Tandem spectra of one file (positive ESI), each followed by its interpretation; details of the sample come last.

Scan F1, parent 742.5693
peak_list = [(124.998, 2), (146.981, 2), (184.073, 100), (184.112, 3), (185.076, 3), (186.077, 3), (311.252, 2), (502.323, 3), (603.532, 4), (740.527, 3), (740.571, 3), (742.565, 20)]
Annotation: Likely formula C42H80NO7P ([M+H]+, ion C42H81NO7P+). A better scan would help confirm this. Confidence 0.71. Eluted at 715 s.

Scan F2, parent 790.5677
peak_list = [(125.002, 5), (146.981, 4), (184.074, 100), (185.076, 5), (337.275, 26, "C21H37O3+"), (338.275, 5), (339.289, 3), (457.235, 2), (605.559, 3), (607.503, 2), (786.591, 5), (787.606, 2), (788.602, 2), (790.570, 4)]
Annotation: Likely formula C42H80NO10P ([M+H]+, ion C42H81NO10P+). Class: Glycerophospholipids. Confidence 0.89. Eluted at 720 s.

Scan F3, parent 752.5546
peak_list = [(125.000, 12), (184.074, 100), (185.078, 10), (361.274, 10, "C23H37O3+"), (392.294, 5), (484.278, 5), (748.583, 7), (749.592, 7), (750.536, 7), (750.558, 8), (752.559, 7, "C43H79NO7P+ precursor")]
Annotation: Best ion formula, uncertain: C43H79NO7P+. Class: Glycerophospholipids. A better scan would help confirm this. Confidence 0.89. Eluted at 722 s.

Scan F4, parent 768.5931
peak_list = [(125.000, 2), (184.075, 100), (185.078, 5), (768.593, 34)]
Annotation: Composition C44H83NO7P+; not identified further. Class: Glycerophospholipids. Confidence 0.99. Eluted at 723 s.

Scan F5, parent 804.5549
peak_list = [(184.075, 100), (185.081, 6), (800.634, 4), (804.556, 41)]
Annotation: Likely formula C46H78NO8P ([M+H]+, ion C46H79NO8P+). Class: Glycerophospholipids. Confidence 0.82. Eluted at 723 s.

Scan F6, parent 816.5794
peak_list = [(125.000, 7), (166.073, 4), (184.075, 100), (185.077, 19), (186.081, 10), (198.979, 5, "C7H4O5P+"), (337.275, 5, "C21H37O3+"), (339.290, 19, "C21H39O3+"), (361.277, 9), (363.294, 8), (387.293, 5), (625.528, 22), (626.525, 10, "C37H73NO4P+"), (627.537, 4, "C41H71O4+"), (630.566, 6, "C37H76NO6+"), (797.556, 6), (812.617, 30), (813.619, 16), (814.623, 8), (814.683, 5)]
Annotation: Likely the lipid PC 36:3;O2 (C44H82NO10P, [M+H]+). Confidence 0.75. Eluted at 744 s.

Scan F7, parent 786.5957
peak_list = [(119.089, 5), (124.998, 4), (184.074, 100), (185.075, 9), (313.274, 7, "C19H37O3+"), (337.274, 6, "C21H37O3+"), (339.288, 10, "C21H39O3+"), (361.272, 6, "C23H37O3+"), (599.500, 34), (600.505, 14), (601.509, 5), (603.519, 3), (605.544, 3), (771.534, 3), (783.563, 5), (783.613, 4), (784.588, 18), (786.594, 18)]
Annotation: Best ion formula, uncertain: C44H85NO8P+. A better scan would help confirm this. Confidence 0.77. Eluted at 749 s.

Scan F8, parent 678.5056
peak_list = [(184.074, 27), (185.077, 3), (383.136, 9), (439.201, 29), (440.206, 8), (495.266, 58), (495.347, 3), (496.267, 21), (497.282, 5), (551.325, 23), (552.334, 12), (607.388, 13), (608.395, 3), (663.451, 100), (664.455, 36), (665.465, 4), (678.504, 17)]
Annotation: Composition C36H73NO8P+; not identified further. Some main peaks are unassigned, so the spectrum may be mixed. Eluted at 751 s.

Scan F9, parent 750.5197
peak_list = [(124.999, 5), (184.073, 100), (185.076, 4), (187.076, 6, "C12H11O2+"), (337.267, 6), (575.502, 5, "C37H67O4+"), (746.595, 9), (747.587, 13), (748.599, 12)]
Annotation: Likely formula C39H76NO10P ([M+H]+, ion C39H77NO10P+). Class: Glycerophospholipids. Confidence 0.79. Eluted at 760 s.

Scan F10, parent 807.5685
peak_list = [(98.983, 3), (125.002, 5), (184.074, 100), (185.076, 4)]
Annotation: Likely the lipid PC 38:6 (C46H80NO8P, [M+H]+). The selected precursor is its M+1 isotope peak. Confidence 0.77. Eluted at 777 s.

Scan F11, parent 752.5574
peak_list = [(146.983, 8, "C4H4O4P+"), (184.074, 100), (185.079, 14), (313.275, 6, "C19H37O3+"), (339.290, 5, "C21H39O3+"), (551.510, 9), (563.504, 5, "C36H67O4+"), (748.597, 7)]
Annotation: Best ion formula, uncertain: C43H79NO7P+. A better scan would help confirm this. Confidence 0.61. Eluted at 782 s.

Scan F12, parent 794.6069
peak_list = [(146.985, 7, "C4H4O4P+"), (184.074, 100), (185.073, 9), (195.003, 7), (337.276, 21), (338.282, 5), (339.289, 67, "C21H39O3+"), (340.294, 17), (341.303, 9, "C21H41O3+"), (459.252, 7, "C23H40O7P+"), (601.522, 8, "C39H69O4+"), (602.524, 7, "C35H73NO4P+"), (603.529, 5), (605.548, 5, "C39H73O4+"), (734.571, 6), (735.583, 6), (739.538, 10), (757.543, 9), (794.599, 15, "C46H85NO7P+ precursor")]
Annotation: Likely formula C46H84NO7P ([M+H]+, ion C46H85NO7P+). Class: Glycerophospholipids. A better scan would help confirm this. Confidence 0.87. Eluted at 795 s.

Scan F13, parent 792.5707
peak_list = [(124.998, 7), (146.983, 5, "C4H4O4P+"), (184.073, 100), (198.971, 5), (265.247, 5), (337.268, 23), (338.271, 8), (339.285, 45), (340.290, 8), (341.300, 18), (601.512, 23), (602.526, 9, "C35H73NO4P+"), (604.529, 6, "C38H70NO4+"), (605.540, 11), (606.555, 10, "C35H77NO4P+"), (649.513, 9, "C36H74O7P+"), (650.517, 5), (734.548, 8), (740.523, 8, "C41H75NO8P+"), (788.563, 7), (790.522, 5)]
Annotation: Best ion formula, uncertain: C42H83NO10P+. A better scan would help confirm this. Confidence 0.63. Eluted at 801 s.

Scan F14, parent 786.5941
peak_list = [(146.982, 5), (184.072, 100), (185.077, 10), (186.077, 8), (339.277, 5), (599.499, 6), (600.503, 4), (601.519, 8, "C39H69O4+"), (602.518, 4), (782.548, 11), (783.561, 16), (783.648, 4), (784.497, 5), (784.568, 12), (786.590, 30)]
Annotation: Best ion formula, uncertain: C44H85NO8P+. A better scan would help confirm this. Confidence 0.79. Eluted at 802 s.

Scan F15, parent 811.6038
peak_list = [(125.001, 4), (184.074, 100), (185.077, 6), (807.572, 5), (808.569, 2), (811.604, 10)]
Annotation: Likely the lipid PC 38:4 (C46H84NO8P, [M+H]+). The selected precursor is its M+1 isotope peak. Confidence 0.85. Eluted at 809 s.

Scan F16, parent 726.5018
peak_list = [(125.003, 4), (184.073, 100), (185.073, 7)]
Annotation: Best ion formula, uncertain: C40H73NO8P+. A better scan would help confirm this. Confidence 0.63. Eluted at 820 s.

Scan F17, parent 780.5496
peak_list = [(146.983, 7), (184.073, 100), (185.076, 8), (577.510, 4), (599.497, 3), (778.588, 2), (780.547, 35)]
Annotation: A weak lead: PC 36:5, C44H78NO8P, [M+H]+. A better scan would help confirm this. Confidence 0.70. Eluted at 837 s.

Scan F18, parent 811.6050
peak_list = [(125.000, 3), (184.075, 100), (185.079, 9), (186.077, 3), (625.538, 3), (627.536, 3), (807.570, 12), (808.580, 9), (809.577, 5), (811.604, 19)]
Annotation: Likely the lipid PC 38:4 (C46H84NO8P, [M+H]+). The selected precursor is its M+1 isotope peak. Confidence 0.82. Eluted at 841 s.

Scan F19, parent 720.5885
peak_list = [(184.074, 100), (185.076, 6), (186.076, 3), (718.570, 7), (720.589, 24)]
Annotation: A weak lead: PC O-32:0, C40H82NO7P, [M+H]+. A better scan would help confirm this. Confidence 0.68. Eluted at 853 s.

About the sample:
Species: Homo sapiens
Instrument: maXis
Preparation in this study: Tissue sections extracted with ethyl acetate:methanol:water 2:2:1 (1 ml/g), dried, analysed by LC-MS/MS on a maXis high-resolution QTOF.
Clinical group: cystic fibrosis
Extract: ethyl acetate:methanol:water 2:2:1
Material: lung tissue
Title: Cystic Fibrosis Human lung tissue
Keywords: cystic fibrosis, human tissue, lung
